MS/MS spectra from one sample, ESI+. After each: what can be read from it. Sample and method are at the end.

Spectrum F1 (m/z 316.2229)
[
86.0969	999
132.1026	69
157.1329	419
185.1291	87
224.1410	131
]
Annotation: Best ion formula, uncertain: C15H30N3O4+. RT 88 s.
Candidates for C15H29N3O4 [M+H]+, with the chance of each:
  23% Leu-Ala-Leu, CC(C)CC(N)C(=O)NC(C)C(=O)NC(CC(C)C)C(=O)O
  7% Ala-Ile-Ile, CCC(C)C(NC(=O)C(NC(=O)C(C)N)C(C)CC)C(=O)O
  5% Ile-Ala-Ile, CCC(C)C(N)C(=O)NC(C)C(=O)NC(C(=O)O)C(C)CC
  4% Ala-Leu-Ile, CCC(C)C(NC(=O)C(CC(C)C)NC(=O)C(C)N)C(=O)O
  61% other
Peaks:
  86.0969 C5H12N+
  132.1026 C6H14NO2+
  157.1329 C8H17N2O+
  185.1291 C9H17N2O2+
  224.1410 C13H20O3+•

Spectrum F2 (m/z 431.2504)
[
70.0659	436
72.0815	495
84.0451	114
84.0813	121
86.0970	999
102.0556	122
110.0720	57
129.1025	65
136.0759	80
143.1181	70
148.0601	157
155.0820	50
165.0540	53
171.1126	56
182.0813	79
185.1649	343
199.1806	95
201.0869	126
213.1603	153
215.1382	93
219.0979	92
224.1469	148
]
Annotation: Tentatively CCC(C)C(N)C(=O)NC(C)C(=O)NC(C(=O)NC(CCC(=O)O)C(=O)O)C(C)C or a related isomer (C19H34N4O7, [M+H]+). RT 29 s.
Peaks:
  70.0659 C4H8N+
  72.0815 C4H10N+
  84.0451 C4H6NO+
  84.0813 C5H10N+
  86.0970 C5H12N+
  102.0556 C4H8NO2+
  110.0720 C5H8N3+
  129.1025 C6H13N2O+
  136.0759 C8H10NO+
  143.1181 C7H15N2O+
  148.0601 C5H10NO4+
  155.0820 C7H11N2O2+
  165.0540 C9H9O3+
  171.1126 C8H15N2O2+
  182.0813 C9H12NO3+
  185.1649 C10H21N2O+
  199.1806 C11H23N2O+
  201.0869 C8H13N2O4+
  213.1603 C11H21N2O2+
  219.0979 C8H15N2O5+

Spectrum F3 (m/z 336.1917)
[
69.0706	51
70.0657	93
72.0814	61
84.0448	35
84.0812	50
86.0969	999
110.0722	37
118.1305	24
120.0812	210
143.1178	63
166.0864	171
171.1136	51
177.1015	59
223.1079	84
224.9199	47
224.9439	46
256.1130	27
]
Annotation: Tentatively Ile-Gly-Phe, CCC(C)C(N)C(=O)NCC(=O)NC(Cc1ccccc1)C(=O)O or a related isomer (C17H25N3O4, [M+H]+). RT 115 s.
Candidates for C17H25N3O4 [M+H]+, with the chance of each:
  60% Ile-Gly-Phe, CCC(C)C(N)C(=O)NCC(=O)NC(Cc1ccccc1)C(=O)O
  15% Leu-Gly-Phe, CC(C)CC(N)C(=O)NCC(=O)NC(Cc1ccccc1)C(=O)O
  25% other
Peaks:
  69.0706 C5H9+
  70.0657 C4H8N+
  72.0814 C4H10N+
  84.0812 C5H10N+
  86.0969 C5H12N+
  120.0812 C8H10N+
  143.1178 C7H15N2O+
  166.0864 C9H12NO2+
  171.1136 C8H15N2O2+
  223.1079 C11H15N2O3+

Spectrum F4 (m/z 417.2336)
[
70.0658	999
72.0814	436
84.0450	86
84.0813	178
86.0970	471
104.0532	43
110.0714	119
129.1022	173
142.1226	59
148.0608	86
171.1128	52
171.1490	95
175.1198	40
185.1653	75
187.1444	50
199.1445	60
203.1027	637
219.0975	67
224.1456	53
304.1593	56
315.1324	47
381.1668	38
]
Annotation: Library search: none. Formula candidates: C18H33N4O7+, score 0.11. Fragments with one fitting formula: 148.0608 C5H10NO4+, 142.1226 C8H16NO+, 129.1022 C6H13N2O+, 110.0714 C5H8N3+, 86.0970 C5H12N+, 84.0813 C5H10N+, 84.0450 C4H6NO+, 72.0814 C4H10N+, 70.0658 C4H8N+. Often a marker: 86.0970 (leucine or isoleucine immonium), 84.0813 (lysine or pipecolate immonium), 70.0658 (proline immonium); isomers are possible. RT 23 s.

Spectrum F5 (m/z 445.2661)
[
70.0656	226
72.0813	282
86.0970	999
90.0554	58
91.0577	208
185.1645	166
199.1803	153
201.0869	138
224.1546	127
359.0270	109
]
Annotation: C20H37N4O7+; most likely C20H36N4O7 as [M+H]+. No structure assigned. A better scan would help confirm this. RT 52 s.
Peaks:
  70.0656 C4H8N+
  72.0813 C4H10N+
  86.0970 C5H12N+
  90.0554 C3H8NO2+
  185.1645 C10H21N2O+
  199.1803 C11H23N2O+
  201.0869 C8H13N2O4+

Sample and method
Listed for the study as a whole: Botrytis cinerea, Bacillus subtilis
Instrument: Q Exactive HF
Study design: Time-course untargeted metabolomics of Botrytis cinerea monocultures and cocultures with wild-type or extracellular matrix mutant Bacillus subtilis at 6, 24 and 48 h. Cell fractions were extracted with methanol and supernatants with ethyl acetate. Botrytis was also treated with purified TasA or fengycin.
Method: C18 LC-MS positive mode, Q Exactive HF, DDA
Project: Botrytis-Bacillus - Interaction
Keywords: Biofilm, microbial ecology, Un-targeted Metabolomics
